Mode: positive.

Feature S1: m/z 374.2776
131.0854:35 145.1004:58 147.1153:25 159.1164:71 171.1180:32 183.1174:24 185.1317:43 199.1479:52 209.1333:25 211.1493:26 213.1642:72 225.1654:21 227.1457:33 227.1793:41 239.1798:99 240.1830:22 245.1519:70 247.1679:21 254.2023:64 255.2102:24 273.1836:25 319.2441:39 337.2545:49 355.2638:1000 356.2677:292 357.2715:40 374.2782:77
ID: Tentative formulas, best first: C22H36N3O2+, score 0.66. If right, neutral C22H35N3O2, [M+H]+. Under C22H36N3O2+: fragments: 239.1798 C18H23+, 227.1793 C17H23+, 213.1642 C16H21+, 199.1479 C15H19+, 185.1317 C14H17+, 159.1164 C12H15+, 145.1004 C11H13+. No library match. It comes off at 272 s.

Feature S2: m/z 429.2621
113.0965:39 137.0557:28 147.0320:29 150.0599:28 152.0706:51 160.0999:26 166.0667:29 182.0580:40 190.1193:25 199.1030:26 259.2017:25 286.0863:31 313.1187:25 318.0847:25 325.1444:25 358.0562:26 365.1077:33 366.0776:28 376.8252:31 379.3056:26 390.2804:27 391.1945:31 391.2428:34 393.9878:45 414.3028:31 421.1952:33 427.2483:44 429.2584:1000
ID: Best ion formula, uncertain: C24H38NaO5+. A better scan would help confirm this. It comes off at 255 s.

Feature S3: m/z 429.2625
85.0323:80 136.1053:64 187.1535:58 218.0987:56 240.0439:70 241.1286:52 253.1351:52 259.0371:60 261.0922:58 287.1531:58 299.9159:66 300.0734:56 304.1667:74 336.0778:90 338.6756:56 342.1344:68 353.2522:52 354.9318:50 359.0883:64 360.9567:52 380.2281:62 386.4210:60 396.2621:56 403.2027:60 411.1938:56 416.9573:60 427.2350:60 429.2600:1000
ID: Best ion formula, uncertain: C24H38NaO5+. A better scan would help confirm this. It comes off at 256 s.

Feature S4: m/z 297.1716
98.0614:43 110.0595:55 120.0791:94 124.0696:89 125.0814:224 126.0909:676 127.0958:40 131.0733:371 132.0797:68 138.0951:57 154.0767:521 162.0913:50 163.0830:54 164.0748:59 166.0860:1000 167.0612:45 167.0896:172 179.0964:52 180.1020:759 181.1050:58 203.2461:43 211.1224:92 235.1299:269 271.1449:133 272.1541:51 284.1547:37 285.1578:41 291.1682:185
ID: Tentative formulas, best first: C17H21N4O+, score 0.65. If right, neutral C17H20N4O, [M+H]+. Under C17H21N4O+: fragment formulas: 211.1224 C14H15N2+, 167.0612 C11H7N2+, 162.0913 C10H12NO+, 132.0797 C9H10N+, 126.0909 C7H12NO+, 125.0814 C5H9N4+, 110.0595 C6H8NO+, 98.0614 C5H8NO+. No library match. It comes off at 280 s.

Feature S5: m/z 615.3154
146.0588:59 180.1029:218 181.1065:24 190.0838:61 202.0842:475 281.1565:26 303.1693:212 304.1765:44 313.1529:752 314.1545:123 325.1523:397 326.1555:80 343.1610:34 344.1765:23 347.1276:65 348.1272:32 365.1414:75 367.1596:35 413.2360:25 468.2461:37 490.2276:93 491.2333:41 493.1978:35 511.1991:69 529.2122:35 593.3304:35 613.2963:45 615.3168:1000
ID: [M+Na]+ of C33H44N4O6; best candidate, uncertain: Urobilinogen, CCC1=C(C)C(Cc2[nH]c(Cc3[nH]c(CC4NC(=O)C(C)=C4CC)c(C)c3CCC(=O)O)c(CCC(=O)O)c2C)NC1=O. Class: Tetrapyrroles and derivatives. (p = 0.53). It comes off at 279 s.
Assigned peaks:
  m/z 180.1029 C10H14NO2+
  m/z 202.0842 C10H13NNaO2+
  m/z 490.2276 C26H33N3NaO5+
  m/z 615.3168 C33H44N4NaO6+ precursor
Ranked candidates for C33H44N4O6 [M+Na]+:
  Urobilinogen, CCC1=C(C)C(Cc2[nH]c(Cc3[nH]c(CC4NC(=O)C(C)=C4CC)c(C)c3CCC(=O)O)c(CCC(=O)O)c2C)NC1=O 0.53
  CCC1=C(C)C(Cc2[nH]c(Cc3[nH]c(CC4NC(=O)C(CC)=C4C)c(C)c3CCC(=O)O)c(CCC(=O)O)c2C)NC1=O 0.16
  other 0.31

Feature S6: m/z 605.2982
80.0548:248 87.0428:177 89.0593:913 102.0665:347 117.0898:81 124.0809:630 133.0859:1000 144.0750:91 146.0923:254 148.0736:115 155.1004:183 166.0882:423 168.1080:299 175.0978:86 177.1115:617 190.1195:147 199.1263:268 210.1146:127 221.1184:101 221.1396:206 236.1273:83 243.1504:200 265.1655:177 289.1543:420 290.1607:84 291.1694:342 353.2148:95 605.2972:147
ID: C33H41N4O7+; most likely C33H40N4O7 as [M+H]+. No structure assigned. A better scan would help confirm this. (p = 0.78). It comes off at 265 s.
Assigned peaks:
  m/z 102.0665 C3H8N3O+
  m/z 146.0923 C5H12N3O2+
  m/z 190.1195 C7H16N3O3+
  m/z 221.1184 C13H17O3+
  m/z 236.1273 C13H18NO3+
  m/z 243.1504 C15H19N2O+
  m/z 289.1543 C16H21N2O3+
  m/z 290.1607 C13H24NO6+
  m/z 291.1694 C16H23N2O3+
  m/z 605.2972 C33H41N4O7+ precursor

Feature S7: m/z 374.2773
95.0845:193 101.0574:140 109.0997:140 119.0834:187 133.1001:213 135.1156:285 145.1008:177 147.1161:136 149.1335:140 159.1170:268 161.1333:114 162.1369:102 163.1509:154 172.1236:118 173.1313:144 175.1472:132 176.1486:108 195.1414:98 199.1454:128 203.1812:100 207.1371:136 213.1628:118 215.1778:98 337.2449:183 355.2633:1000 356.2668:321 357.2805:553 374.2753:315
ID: By mass alone: 161.1333 C12H17+, 159.1170 C12H15+, 149.1335 C11H17+. No formula scored well. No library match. It comes off at 266 s.

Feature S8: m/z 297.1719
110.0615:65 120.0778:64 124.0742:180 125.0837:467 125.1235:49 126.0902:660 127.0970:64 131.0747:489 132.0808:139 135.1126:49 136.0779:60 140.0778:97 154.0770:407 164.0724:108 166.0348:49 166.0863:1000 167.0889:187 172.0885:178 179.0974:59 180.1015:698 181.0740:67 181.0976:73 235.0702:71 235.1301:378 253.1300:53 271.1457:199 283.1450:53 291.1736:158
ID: Tentative formulas, best first: C17H21N4O+, score 0.42. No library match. It comes off at 282 s.

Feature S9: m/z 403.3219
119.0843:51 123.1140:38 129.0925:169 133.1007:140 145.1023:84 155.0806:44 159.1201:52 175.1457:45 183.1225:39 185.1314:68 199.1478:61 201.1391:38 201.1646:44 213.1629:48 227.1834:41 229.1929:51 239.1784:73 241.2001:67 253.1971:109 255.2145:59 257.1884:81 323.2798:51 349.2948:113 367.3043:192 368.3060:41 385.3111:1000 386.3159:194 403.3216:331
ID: [M+H-2H2O]+ of C26H46O5; a weak lead is CC(CCC(O)CCO)C1CCC2C3C(O)CC4CC(O)CCC4(C)C3CC(O)C12C or something close to it. Class: Steroids and steroid derivatives. (p = 0.64). It comes off at 267 s.
Assigned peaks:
  m/z 119.0843 C9H11+
  m/z 133.1007 C10H13+
  m/z 145.1023 C11H13+
  m/z 185.1314 C14H17+
  m/z 199.1478 C15H19+
  m/z 201.1646 C15H21+
  m/z 213.1629 C16H21+
  m/z 257.1884 C18H25O+
  m/z 385.3111 C26H41O2+
  m/z 403.3216 C26H43O3+ precursor

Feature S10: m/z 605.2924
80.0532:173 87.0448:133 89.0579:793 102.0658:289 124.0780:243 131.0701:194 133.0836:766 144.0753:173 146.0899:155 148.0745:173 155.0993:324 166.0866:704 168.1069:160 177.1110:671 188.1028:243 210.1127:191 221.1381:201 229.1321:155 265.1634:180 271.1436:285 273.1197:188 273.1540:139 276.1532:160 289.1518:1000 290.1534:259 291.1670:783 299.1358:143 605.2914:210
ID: C33H41N4O7+; most likely C33H40N4O7 as [M+H]+. No structure assigned. A better scan would help confirm this. (p = 0.75). It comes off at 264 s.
Assigned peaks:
  m/z 87.0448 C4H7O2+
  m/z 102.0658 C3H8N3O+
  m/z 131.0701 C6H11O3+
  m/z 166.0866 C9H12NO2+
  m/z 188.1028 C7H14N3O3+
  m/z 210.1127 C11H16NO3+
  m/z 229.1321 C14H17N2O+
  m/z 271.1436 C16H19N2O2+
  m/z 273.1197 C10H17N4O5+
  m/z 273.1540 C11H21N4O4+
  m/z 289.1518 C11H21N4O5+
  m/z 291.1670 C11H23N4O5+
  m/z 299.1358 C12H19N4O5+
  m/z 605.2914 C33H41N4O7+ precursor

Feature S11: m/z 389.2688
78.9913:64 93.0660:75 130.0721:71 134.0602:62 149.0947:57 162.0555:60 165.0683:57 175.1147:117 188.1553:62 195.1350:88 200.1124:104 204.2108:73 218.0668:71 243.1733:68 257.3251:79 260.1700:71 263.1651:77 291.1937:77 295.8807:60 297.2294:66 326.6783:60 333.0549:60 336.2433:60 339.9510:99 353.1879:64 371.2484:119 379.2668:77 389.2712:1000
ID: Best ion formula, uncertain: C24H37O4+. A better scan would help confirm this. It comes off at 284 s.

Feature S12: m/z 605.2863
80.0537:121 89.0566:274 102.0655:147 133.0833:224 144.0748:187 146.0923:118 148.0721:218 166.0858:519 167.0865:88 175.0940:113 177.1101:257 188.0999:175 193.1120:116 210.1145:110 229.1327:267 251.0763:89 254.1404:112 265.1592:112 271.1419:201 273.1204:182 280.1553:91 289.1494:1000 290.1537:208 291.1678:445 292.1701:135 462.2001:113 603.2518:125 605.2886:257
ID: By mass alone: 102.0655 C3H8N3O+. No formula scored well. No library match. It comes off at 263 s.

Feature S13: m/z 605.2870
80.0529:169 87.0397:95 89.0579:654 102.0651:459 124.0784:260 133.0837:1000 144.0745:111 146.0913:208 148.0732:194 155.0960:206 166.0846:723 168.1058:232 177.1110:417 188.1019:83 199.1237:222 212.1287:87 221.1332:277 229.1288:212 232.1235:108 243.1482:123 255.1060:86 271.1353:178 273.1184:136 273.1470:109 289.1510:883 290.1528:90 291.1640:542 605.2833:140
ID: By mass alone: 146.0913 C5H12N3O2+, 102.0651 C3H8N3O+. No formula scored well. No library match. It comes off at 262 s.

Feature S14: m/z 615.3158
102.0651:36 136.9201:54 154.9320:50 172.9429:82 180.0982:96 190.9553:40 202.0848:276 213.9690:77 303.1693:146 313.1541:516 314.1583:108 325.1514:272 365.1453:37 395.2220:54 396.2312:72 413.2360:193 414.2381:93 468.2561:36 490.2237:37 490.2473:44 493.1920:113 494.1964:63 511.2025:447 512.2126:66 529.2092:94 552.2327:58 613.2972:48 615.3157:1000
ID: [M+Na]+ of C33H44N4O6; best candidate, uncertain: Urobilinogen, CCC1=C(C)C(Cc2[nH]c(Cc3[nH]c(CC4NC(=O)C(C)=C4CC)c(C)c3CCC(=O)O)c(CCC(=O)O)c2C)NC1=O. Class: Tetrapyrroles and derivatives. (p = 0.61). It comes off at 283 s.
Assigned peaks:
  m/z 102.0651 C3H8N3O+
  m/z 468.2561 C31H34NO3+
  m/z 512.2126 C28H31N3NaO5+
  m/z 529.2092 C27H30N4NaO6+
  m/z 615.3157 C33H44N4NaO6+ precursor
Ranked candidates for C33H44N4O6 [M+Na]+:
  Urobilinogen, CCC1=C(C)C(Cc2[nH]c(Cc3[nH]c(CC4NC(=O)C(C)=C4CC)c(C)c3CCC(=O)O)c(CCC(=O)O)c2C)NC1=O 0.61
  CCC1=C(C)C(Cc2[nH]c(Cc3[nH]c(CC4NC(=O)C(CC)=C4C)c(C)c3CCC(=O)O)c(CCC(=O)O)c2C)NC1=O 0.07
  other 0.32

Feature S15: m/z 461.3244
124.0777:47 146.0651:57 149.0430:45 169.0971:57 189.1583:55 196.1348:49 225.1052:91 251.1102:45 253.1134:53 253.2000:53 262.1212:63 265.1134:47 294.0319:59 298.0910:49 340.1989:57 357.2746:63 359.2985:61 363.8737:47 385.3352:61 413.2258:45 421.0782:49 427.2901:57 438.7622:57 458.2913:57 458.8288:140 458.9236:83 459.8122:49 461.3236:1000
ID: Best ion formula, uncertain: C28H45O5+. A better scan would help confirm this. It comes off at 267 s.

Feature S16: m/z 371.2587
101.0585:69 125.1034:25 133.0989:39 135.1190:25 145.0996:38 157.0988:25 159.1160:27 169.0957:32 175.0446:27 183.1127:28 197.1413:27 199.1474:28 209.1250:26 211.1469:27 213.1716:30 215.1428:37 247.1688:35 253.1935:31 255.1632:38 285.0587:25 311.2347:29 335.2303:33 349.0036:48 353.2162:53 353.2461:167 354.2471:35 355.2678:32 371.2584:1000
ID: Ion formula C24H35O3+; adduct and structure open. It comes off at 270 s.

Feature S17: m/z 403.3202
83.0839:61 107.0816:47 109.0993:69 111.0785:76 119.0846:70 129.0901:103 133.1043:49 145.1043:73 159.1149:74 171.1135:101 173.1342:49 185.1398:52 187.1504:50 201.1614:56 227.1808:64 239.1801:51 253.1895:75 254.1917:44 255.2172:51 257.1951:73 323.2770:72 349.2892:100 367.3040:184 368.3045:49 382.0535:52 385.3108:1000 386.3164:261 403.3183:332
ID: Ion formula C26H43O3+; adduct and structure open. A better scan would help confirm this. (p = 0.93). It comes off at 268 s.
Assigned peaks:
  m/z 119.0846 C9H11+
  m/z 129.0901 C7H13O2+
  m/z 227.1808 C17H23+
  m/z 349.2892 C26H37+
  m/z 385.3108 C26H41O2+
  m/z 403.3183 C26H43O3+ precursor

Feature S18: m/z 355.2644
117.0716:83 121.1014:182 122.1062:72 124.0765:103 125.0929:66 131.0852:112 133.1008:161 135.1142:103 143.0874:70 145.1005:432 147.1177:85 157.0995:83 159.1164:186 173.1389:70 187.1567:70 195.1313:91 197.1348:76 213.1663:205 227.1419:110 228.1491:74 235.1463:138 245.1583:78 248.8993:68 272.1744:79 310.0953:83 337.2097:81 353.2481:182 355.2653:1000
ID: Best ion formula, uncertain: C24H35O2+. It comes off at 254 s.

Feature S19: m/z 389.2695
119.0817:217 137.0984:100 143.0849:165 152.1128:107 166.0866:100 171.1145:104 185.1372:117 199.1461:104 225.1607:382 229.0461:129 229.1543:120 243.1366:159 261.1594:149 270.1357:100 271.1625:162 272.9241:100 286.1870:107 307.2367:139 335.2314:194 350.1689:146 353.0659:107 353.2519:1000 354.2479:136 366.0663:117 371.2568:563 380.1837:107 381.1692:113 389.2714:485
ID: Ion formula C24H37O4+; adduct and structure open. Some main peaks are unassigned, so the spectrum may be mixed. It comes off at 254 s.

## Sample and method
Species: Homo sapiens
Acquired on: impact
Preparation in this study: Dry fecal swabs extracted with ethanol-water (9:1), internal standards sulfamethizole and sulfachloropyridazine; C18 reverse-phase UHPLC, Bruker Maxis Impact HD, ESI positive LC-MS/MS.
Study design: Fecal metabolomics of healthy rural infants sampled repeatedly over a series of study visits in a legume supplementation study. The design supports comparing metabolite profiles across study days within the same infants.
Sample: extract: ethanol-water (9:1); material: feces; method: C18 reverse phase, ESI positive, Maxis Impact HD; clinical group: healthy; time: day 6
Project: Malawi Legume Study
Repository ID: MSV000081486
